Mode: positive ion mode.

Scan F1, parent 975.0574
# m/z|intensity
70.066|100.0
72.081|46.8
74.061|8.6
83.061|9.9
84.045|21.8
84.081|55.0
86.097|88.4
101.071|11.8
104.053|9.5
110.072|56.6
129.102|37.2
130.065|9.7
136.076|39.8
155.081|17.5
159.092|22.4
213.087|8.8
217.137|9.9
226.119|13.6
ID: Fragments with one fitting formula: 110.072 C5H8N3+, 86.097 C5H12N+, 84.081 C5H10N+, 72.081 C4H10N+, 70.066 C4H8N+. Commonly read as 110.072 (histidine immonium), 86.097 (leucine or isoleucine immonium), 84.081 (lysine or pipecolate immonium), though other structures fit. No confident formula. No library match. Eluted at 2.3 min.

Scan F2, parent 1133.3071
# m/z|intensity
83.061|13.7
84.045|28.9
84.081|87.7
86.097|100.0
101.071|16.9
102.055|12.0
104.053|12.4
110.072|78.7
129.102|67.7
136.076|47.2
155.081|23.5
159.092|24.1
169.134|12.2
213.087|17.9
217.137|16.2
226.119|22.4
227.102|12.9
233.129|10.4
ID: Fragments with one fitting formula: 110.072 C5H8N3+, 101.071 C4H9N2O+, 86.097 C5H12N+, 84.081 C5H10N+, 84.045 C4H6NO+. Commonly read as 110.072 (histidine immonium), 86.097 (leucine or isoleucine immonium), 84.081 (lysine or pipecolate immonium), though other structures fit. No confident formula. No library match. Eluted at 2.3 min.

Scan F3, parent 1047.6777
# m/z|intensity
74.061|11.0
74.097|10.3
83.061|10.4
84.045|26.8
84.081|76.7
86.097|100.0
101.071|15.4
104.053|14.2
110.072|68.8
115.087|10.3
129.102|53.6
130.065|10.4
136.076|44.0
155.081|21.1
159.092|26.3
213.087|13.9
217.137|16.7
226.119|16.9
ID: Fragments with one fitting formula: 110.072 C5H8N3+, 101.071 C4H9N2O+, 86.097 C5H12N+, 84.081 C5H10N+, 84.045 C4H6NO+. Commonly read as 110.072 (histidine immonium), 86.097 (leucine or isoleucine immonium), 84.081 (lysine or pipecolate immonium), though other structures fit. No confident formula. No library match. Eluted at 2.3 min.

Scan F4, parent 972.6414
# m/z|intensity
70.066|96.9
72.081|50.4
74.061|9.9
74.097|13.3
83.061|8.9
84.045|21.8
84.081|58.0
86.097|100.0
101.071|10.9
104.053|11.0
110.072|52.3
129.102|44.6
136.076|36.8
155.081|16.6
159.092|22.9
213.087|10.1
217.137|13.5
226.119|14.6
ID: Fragments with one fitting formula: 110.072 C5H8N3+, 86.097 C5H12N+, 84.081 C5H10N+, 72.081 C4H10N+, 70.066 C4H8N+. Commonly read as 110.072 (histidine immonium), 86.097 (leucine or isoleucine immonium), 84.081 (lysine or pipecolate immonium), though other structures fit. No confident formula. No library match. Eluted at 2.3 min.

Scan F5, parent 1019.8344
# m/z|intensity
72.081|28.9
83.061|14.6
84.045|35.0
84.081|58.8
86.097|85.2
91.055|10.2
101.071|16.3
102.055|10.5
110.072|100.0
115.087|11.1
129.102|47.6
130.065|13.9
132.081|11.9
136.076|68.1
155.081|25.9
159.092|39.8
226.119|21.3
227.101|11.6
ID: Fragments with one fitting formula: 110.072 C5H8N3+, 86.097 C5H12N+, 84.081 C5H10N+, 84.045 C4H6NO+, 72.081 C4H10N+. Commonly read as 110.072 (histidine immonium), 86.097 (leucine or isoleucine immonium), 84.081 (lysine or pipecolate immonium), though other structures fit. No confident formula. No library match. Eluted at 2.3 min.

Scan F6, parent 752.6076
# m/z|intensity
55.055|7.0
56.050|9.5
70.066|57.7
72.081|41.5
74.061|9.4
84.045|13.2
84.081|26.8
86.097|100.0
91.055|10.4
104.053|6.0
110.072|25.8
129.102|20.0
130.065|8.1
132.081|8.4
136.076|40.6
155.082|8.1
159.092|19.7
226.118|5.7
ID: Fragments with one fitting formula: 110.072 C5H8N3+, 86.097 C5H12N+, 84.081 C5H10N+, 72.081 C4H10N+, 70.066 C4H8N+. Commonly read as 110.072 (histidine immonium), 86.097 (leucine or isoleucine immonium), 84.081 (lysine or pipecolate immonium), though other structures fit. No confident formula. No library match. Eluted at 2.4 min.

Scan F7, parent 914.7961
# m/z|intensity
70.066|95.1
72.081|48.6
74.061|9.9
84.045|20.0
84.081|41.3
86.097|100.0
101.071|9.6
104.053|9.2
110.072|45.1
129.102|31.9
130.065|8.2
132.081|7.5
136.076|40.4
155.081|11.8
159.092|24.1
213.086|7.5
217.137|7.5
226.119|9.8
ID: Fragments with one fitting formula: 110.072 C5H8N3+, 86.097 C5H12N+, 84.081 C5H10N+, 72.081 C4H10N+, 70.066 C4H8N+. Commonly read as 110.072 (histidine immonium), 86.097 (leucine or isoleucine immonium), 84.081 (lysine or pipecolate immonium), though other structures fit. No confident formula. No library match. Eluted at 2.4 min.

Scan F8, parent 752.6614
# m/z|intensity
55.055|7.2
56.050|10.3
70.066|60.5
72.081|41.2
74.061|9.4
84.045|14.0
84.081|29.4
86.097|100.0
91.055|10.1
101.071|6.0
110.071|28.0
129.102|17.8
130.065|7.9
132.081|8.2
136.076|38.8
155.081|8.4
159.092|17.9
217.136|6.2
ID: Fragments with one fitting formula: 110.071 C5H8N3+, 86.097 C5H12N+, 84.081 C5H10N+, 72.081 C4H10N+, 70.066 C4H8N+. Commonly read as 110.071 (histidine immonium), 86.097 (leucine or isoleucine immonium), 84.081 (lysine or pipecolate immonium), though other structures fit. No confident formula. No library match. Eluted at 2.5 min.

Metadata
Acquired on: Q Exactive HF
Study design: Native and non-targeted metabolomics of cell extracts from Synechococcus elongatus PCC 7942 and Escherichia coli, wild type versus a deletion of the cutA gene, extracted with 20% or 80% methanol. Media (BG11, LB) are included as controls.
Run type: blank
Project: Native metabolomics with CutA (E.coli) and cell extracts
